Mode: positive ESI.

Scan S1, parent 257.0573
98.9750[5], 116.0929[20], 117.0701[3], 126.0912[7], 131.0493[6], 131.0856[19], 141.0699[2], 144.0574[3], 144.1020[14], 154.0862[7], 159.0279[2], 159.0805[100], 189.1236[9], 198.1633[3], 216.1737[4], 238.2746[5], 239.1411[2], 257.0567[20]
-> Losses from the precursor: H3PO4 to 159.0805. Small ions: 154.0862 C8H12NO2+, 131.0856 C10H11+, 126.0912 C7H12NO+. No confident formula. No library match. It comes off at 3.1 min.

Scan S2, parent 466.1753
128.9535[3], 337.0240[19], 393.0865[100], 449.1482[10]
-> Tentative formulas, best first: C28H24N3O4+, score 0.85; C19H34NO8P2+, score 0.11. Assuming C28H24N3O4+: peaks explained: 449.1482 C28H21N2O4+, 393.0865 C24H13N2O4+. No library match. It comes off at 3.2 min.

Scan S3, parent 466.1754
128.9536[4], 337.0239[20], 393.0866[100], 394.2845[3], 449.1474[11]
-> No confident formula. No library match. It comes off at 2.9 min.

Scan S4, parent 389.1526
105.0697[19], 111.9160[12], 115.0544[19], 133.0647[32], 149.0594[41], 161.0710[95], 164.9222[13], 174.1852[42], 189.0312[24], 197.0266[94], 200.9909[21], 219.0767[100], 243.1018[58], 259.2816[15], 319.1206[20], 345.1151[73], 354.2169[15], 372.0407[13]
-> Tentative formulas, best first: C20H25N2O4S+, score 0.80. If right, neutral C20H24N2O4S, [M+H]+. Assuming C20H25N2O4S+: fragments: 345.1151 C19H21O4S+, 243.1018 C15H15O3+, 219.0767 C11H11N2O3+, 197.0266 C9H9O3S+, 161.0710 C9H9N2O+, 149.0594 C9H9O2+, 133.0647 C9H9O+, 115.0544 C9H7+, 105.0697 C8H9+. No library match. It comes off at 3.3 min.

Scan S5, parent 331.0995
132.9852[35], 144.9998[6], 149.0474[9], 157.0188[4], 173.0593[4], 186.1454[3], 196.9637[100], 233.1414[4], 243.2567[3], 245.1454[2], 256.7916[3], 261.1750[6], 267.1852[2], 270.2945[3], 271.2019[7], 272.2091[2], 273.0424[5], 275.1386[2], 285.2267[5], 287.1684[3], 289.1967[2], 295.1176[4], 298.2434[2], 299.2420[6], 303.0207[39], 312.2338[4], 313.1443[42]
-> Ion formula probably C18H19O4S+. This scan alone may not settle the call. It comes off at 3.1 min.

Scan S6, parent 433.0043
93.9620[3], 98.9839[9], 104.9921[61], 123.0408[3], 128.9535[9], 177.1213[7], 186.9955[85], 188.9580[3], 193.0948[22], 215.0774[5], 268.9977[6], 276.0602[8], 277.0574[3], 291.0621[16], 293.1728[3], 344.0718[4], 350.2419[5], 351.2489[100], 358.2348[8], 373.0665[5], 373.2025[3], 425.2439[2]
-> Likely salt cluster ion: C10H15O10Na6+. This scan alone may not settle the call. (p = 0.85). It comes off at 2.8 min.

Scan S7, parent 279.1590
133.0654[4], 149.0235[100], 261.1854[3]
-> [M+H]+ of C16H22O4; a weak lead is Dibutyl phthalate, CCCCOC(=O)c1ccccc1C(=O)OCCCC or something close to it. (p = 0.51). It comes off at 3.3 min.
Chance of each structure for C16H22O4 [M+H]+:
- Dibutyl phthalate, CCCCOC(=O)c1ccccc1C(=O)OCCCC, p=0.51
- Diisobutyl phthalate, CC(C)COC(=O)c1ccccc1C(=O)OCC(C)C, p=0.07
- MEHP, CCCCC(CC)COC(=O)c1ccccc1C(=O)O, p=0.05
- other, p=0.37
Fragment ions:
- m/z 149.0235 C8H5O3+ (C8H18O lost)

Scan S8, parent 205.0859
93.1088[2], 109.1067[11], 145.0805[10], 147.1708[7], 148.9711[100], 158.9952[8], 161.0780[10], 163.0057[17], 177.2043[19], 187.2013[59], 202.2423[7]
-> Ion formula probably C12H13O3+. This scan alone may not settle the call. Some main peaks are unassigned, so the spectrum may be mixed. It comes off at 3.2 min.

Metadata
MS platform: LTQ Velos ETD
Method: lipidomics LC-MS/MS positive mode
Run type: pooled QC
Data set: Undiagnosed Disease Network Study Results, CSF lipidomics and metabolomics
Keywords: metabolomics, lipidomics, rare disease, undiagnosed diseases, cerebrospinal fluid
